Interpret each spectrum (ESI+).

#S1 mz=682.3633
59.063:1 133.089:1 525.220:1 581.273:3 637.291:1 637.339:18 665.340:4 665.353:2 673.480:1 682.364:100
Precursor loses CH3NO to 637.339. Candidate ion formulas, none certain: C44H48N3O4+ (65% of fragment height). Eluted at 204 s.

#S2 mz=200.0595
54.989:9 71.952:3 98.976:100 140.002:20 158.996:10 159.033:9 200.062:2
Likely calcium adduct ion: CaC7H14NO3+. Eluted at 205 s.

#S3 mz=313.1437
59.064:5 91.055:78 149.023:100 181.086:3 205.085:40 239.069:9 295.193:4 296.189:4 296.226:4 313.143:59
Likely Benzyl butyl phthalate, CCCCOC(=O)c1ccccc1C(=O)OCc1ccccc1 or a close isomer (C19H20O4, [M+H]+). Class: Benzene and substituted derivatives. Eluted at 207 s.
Peaks:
- m/z 91.055 C7H7+
- m/z 149.023 C8H5O3+
- m/z 205.085 C12H13O3+
- m/z 239.069 C15H11O3+
- m/z 313.143 C19H21O4+ (precursor)
Chance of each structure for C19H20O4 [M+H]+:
- Benzyl butyl phthalate, CCCCOC(=O)c1ccccc1C(=O)OCc1ccccc1 (0.44)
- not listed (0.56)

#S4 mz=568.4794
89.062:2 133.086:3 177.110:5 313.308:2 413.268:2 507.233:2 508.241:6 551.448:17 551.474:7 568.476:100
Ion formula C30H66NO8+; adduct and structure open. This scan alone may not settle the call. Eluted at 209 s.

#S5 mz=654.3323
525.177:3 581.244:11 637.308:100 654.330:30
Ion formula probably C33H54NO8P2+. This spectrum alone may not be enough to confirm it. Eluted at 209 s.
Peaks:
- m/z 581.244 C29H43O8P2+
- m/z 637.308 C33H51O8P2+
- m/z 654.330 C33H54NO8P2+ (precursor)
Chance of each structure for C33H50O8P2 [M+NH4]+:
- CC(C)(C)c1ccc(OP2(=O)OCC3(CO2)COP(=O)(Oc2ccc(C(C)(C)C)cc2C(C)(C)C)OC3)c(C(C)(C)C)c1 (0.30)
- not listed (0.70)

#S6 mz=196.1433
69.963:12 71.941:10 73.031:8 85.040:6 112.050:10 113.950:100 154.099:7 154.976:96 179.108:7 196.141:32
Low-mass fragments fit 112.050 C4H6N3O+, 85.040 C3H5N2O+. Eluted at 210 s.

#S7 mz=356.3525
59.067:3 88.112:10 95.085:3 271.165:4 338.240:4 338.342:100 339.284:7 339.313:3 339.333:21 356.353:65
C22H46NO2+; most likely C22H45NO2 as [M+H]+. No structure assigned. Eluted at 210 s.
Peaks:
- m/z 88.112 C5H14N+
- m/z 338.342 C22H44NO+
- m/z 356.353 C22H46NO2+ (precursor)

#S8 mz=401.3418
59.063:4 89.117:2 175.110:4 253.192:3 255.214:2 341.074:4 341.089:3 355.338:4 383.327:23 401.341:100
C27H45O2+; most likely C27H44O2 as [M+H]+. No structure assigned. Eluted at 211 s.

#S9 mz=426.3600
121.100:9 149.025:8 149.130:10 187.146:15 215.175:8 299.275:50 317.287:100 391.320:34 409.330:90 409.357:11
Low-mass fragments fit 121.100 C9H13+. Eluted at 211 s.

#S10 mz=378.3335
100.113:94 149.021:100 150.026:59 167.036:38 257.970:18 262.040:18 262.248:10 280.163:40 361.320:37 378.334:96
Ion formula probably C22H45NNaO2+. This ion alone may not settle the call. Eluted at 215 s.

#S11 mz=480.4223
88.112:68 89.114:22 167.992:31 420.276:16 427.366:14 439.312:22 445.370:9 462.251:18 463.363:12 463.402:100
Low-mass fragments fit 88.112 C5H14N+. Eluted at 216 s.

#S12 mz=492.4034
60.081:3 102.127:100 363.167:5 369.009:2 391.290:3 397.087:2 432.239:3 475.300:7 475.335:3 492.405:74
Ion formula probably C30H54NO4+. This scan alone may not settle the call. Eluted at 216 s.

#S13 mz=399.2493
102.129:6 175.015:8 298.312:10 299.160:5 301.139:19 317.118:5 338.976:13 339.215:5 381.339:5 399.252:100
Ion formula probably C23H36NaO4+. This scan alone may not settle the call. Eluted at 218 s.

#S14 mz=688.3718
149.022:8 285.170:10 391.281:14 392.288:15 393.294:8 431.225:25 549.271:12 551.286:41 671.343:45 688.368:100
Precursor loses NH3 to 671.343. Eluted at 220 s.

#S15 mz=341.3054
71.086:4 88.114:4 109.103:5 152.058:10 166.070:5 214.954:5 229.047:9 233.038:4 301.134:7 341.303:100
Ion formula C21H41O3+; adduct and structure open. This ion alone may not settle the call. Eluted at 220 s.

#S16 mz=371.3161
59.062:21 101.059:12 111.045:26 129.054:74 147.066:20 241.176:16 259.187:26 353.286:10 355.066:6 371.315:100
Ion formula probably C22H43O4+. This ion alone may not settle the call. Eluted at 221 s.
Peaks:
- m/z 101.059 C5H9O2+
- m/z 129.054 C6H9O3+
- m/z 147.066 C6H11O4+
- m/z 371.315 C22H43O4+ (precursor)

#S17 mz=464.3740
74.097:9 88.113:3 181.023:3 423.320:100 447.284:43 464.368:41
Ion formula probably C28H50NO4+. This scan alone may not settle the call. Some main peaks are unassigned, so the spectrum may be mixed. Eluted at 222 s.

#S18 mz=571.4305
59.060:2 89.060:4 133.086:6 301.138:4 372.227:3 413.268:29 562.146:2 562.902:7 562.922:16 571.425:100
Low-mass fragments fit 133.086 C6H13O3+, 89.060 C4H9O2+, 59.060 C2H7N2+. Often a marker: 133.086 (polyethylene glycol unit); isomers are possible. Eluted at 222 s.

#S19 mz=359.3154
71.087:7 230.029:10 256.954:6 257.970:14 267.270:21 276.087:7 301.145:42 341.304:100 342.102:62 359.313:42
Tentatively the lipid MG 18:0 (C21H42O4, [M+H]+). Eluted at 223 s.

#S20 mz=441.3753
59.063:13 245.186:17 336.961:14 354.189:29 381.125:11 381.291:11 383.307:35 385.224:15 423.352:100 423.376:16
Ion formula probably C30H49O2+. This scan alone may not settle the call. Eluted at 223 s.

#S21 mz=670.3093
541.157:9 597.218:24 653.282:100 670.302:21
Precursor loses NH3 to 653.282. Candidate ion formulas, none certain: C32H48NO14+ (90% of fragment height); C50H40NO+ (90% of fragment height). Top candidate: [M+NH4]+ of C32H44O14. Under C32H48NO14+: peaks explained: 653.282 C32H45O14+, 597.218 C28H37O14+, 541.157 C24H29O14+. Eluted at 224 s.

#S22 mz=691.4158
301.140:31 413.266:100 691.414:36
Ion formula probably C40H60NaO8+. This scan alone may not settle the call. Eluted at 227 s.
Peaks:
- m/z 301.140 C16H22NaO4+
- m/z 691.414 C40H60NaO8+ (precursor)

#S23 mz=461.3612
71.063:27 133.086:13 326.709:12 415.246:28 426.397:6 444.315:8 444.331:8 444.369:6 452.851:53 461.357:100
Low-mass fragments fit 133.086 C6H13O3+. Often a marker: 133.086 (polyethylene glycol unit); isomers are possible. Eluted at 234 s.

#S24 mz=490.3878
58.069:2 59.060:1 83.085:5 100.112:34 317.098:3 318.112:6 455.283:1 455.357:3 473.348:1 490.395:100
Low-mass fragments fit 100.112 C6H14N+, 83.085 C6H11+. Eluted at 234 s.

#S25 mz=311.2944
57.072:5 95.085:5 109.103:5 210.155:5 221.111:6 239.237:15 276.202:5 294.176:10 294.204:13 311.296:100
Ion formula probably C20H39O2+. Eluted at 237 s.

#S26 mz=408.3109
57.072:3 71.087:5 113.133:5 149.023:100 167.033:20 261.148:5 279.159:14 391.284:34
C24H42NO4+; most likely C24H38O4 as [M+NH4]+. No structure assigned. Eluted at 245 s.
Peaks:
- m/z 113.133 C8H17+
- m/z 149.023 C8H5O3+
- m/z 167.033 C8H7O4+
- m/z 279.159 C16H23O4+
- m/z 391.284 C24H39O4+
Chance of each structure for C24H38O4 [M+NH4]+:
- Bis(2-ethylhexyl) terephthalate, CCCCC(CC)COC(=O)c1ccc(C(=O)OCC(CC)CCCC)cc1 (0.30)
- bis(2-ethylhexyl) benzene-1,3-dicarboxylate, CCCCC(CC)COC(=O)c1cccc(C(=O)OCC(CC)CCCC)c1 (0.09)
- dioctyl benzene-1,4-dicarboxylate, CCCCCCCCOC(=O)c1ccc(C(=O)OCCCCCCCC)cc1 (0.06)
- bis(6-methylheptyl) benzene-1,3-dicarboxylate, CC(C)CCCCCOC(=O)c1cccc(C(=O)OCCCCCC(C)C)c1 (0.04)
- dioctyl benzene-1,3-dicarboxylate, CCCCCCCCOC(=O)c1cccc(C(=O)OCCCCCCCC)c1 (0.04)
- not listed (0.47)

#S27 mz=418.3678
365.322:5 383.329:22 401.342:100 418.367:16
Tentatively 7-Oxocholesterol, CC(C)CCCC(C)C1CCC2C3C(=O)C=C4CC(O)CCC4(C)C3CCC12C (C27H44O2, [M+NH4]+). Class: Steroids and steroid derivatives. Eluted at 253 s.
Peaks:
- m/z 383.329 C27H43O+
- m/z 401.342 C27H45O2+
- m/z 418.367 C27H48NO2+ (precursor)
Chance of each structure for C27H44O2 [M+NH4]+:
- 7-Oxocholesterol, CC(C)CCCC(C)C1CCC2C3C(=O)C=C4CC(O)CCC4(C)C3CCC12C (0.53)
- CC(C)CCCC(C)C1CCC2C3CC(O)C4=CC(=O)CCC4(C)C3CCC12C (0.11)
- CC(C)CCCC(C)C1CCC2C3CCC45OC4C(=O)CCC5(C)C3CCC12C (0.06)
- CC(C)CCCC(C)C1CCC2C3CC(O)=C4CC5OC5CC4(C)C3CCC12C (0.03)
- not listed (0.27)

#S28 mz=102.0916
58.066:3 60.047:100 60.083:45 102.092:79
Ion formula probably C5H12NO+. Eluted at 255 s.

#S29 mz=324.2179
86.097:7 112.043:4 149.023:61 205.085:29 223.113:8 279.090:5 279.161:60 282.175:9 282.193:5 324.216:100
Ion formula probably C18H30NO4+. This scan alone may not settle the call. Eluted at 258 s.

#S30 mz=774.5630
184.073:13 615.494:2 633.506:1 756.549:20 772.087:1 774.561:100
Likely the lipid PC 34:2;O (C42H80NO9P, [M+H]+). Eluted at 265 s.
Peaks:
- m/z 184.073 C5H15NO4P+
- m/z 756.549 C42H79NO8P+
- m/z 774.561 C42H81NO9P+ (precursor)

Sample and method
Sample metadata: run type: pooled QC; method: positive mode QTOF lipidomics
Data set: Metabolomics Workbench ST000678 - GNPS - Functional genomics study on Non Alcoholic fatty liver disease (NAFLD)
Keywords: Metabolomics Workbench, ST000678, MS analysis
Repository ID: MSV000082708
